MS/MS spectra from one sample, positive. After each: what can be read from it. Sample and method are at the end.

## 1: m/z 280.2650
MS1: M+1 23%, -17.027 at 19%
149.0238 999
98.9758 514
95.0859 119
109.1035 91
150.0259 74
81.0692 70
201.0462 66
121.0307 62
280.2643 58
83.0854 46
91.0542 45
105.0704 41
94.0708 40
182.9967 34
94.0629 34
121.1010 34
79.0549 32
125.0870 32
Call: Ion formula probably C18H34NO+. This spectrum alone may not be enough to confirm it. Some main peaks are unassigned, so the spectrum may be mixed. Observed at 6.1 min.

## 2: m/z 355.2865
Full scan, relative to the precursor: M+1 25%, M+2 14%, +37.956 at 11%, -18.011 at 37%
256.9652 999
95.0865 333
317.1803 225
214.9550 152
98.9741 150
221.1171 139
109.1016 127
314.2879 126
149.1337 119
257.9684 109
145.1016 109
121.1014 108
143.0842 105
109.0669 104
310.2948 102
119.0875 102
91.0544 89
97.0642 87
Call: Ion formula probably C21H39O4+. Some main peaks are unassigned, so the spectrum may be mixed. Observed at 6.2 min.

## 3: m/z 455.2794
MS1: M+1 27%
155.0112 999 C3H8O5P+
98.9844 184 H4O4P+
282.2806 67
159.1184 46 C12H15+
173.0220 40 C3H10O6P+
133.1019 38
156.0152 34
229.0465 29
107.0864 28
441.3799 25
183.0652 23
155.0889 22
121.1009 22
85.1012 21
109.1033 21
161.1330 20
187.1475 19
147.1178 19
Call: Likely formula C21H43O8P ([M+H]+, ion C21H44O8P+). Class: Glycerophospholipids. Estimated probability 0.71. Observed at 6.1 min.

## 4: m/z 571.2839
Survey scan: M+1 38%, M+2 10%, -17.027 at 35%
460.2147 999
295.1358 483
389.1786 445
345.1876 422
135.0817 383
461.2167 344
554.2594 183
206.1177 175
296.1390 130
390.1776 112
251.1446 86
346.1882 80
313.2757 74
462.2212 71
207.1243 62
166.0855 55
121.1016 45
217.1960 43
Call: Ranked ion formulas (unconfirmed): C22H43N4O13+, score 0.36. Small ions: 135.0817 C9H11O+. Observed at 6.1 min.

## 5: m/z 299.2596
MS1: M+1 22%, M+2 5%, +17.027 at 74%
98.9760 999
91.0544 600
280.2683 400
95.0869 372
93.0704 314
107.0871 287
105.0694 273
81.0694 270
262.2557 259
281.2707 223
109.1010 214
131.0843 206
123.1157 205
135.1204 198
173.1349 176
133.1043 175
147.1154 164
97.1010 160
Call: Ion formula probably C18H35O3+. Some main peaks are unassigned, so the spectrum may be mixed. Observed at 6.1 min.

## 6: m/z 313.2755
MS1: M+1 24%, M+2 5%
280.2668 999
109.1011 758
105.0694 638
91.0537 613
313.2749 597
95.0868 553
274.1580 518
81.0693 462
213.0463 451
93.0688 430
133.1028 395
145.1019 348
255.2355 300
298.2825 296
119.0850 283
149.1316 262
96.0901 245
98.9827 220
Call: Ion formula probably C19H37O3+. Observed at 6.2 min.

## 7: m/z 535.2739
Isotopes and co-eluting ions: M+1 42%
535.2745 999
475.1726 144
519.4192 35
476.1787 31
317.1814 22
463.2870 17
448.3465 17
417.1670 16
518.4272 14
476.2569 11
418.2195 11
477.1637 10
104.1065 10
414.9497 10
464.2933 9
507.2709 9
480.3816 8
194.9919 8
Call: Small ions: 104.1065 C5H14NO+. Observed at 6.1 min.

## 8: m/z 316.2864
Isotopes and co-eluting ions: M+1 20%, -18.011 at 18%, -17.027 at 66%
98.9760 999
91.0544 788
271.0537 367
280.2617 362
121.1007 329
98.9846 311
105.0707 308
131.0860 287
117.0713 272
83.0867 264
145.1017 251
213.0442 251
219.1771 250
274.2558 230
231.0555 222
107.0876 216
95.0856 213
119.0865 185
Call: Ion formula probably C18H38NO3+. Observed at 6.2 min.
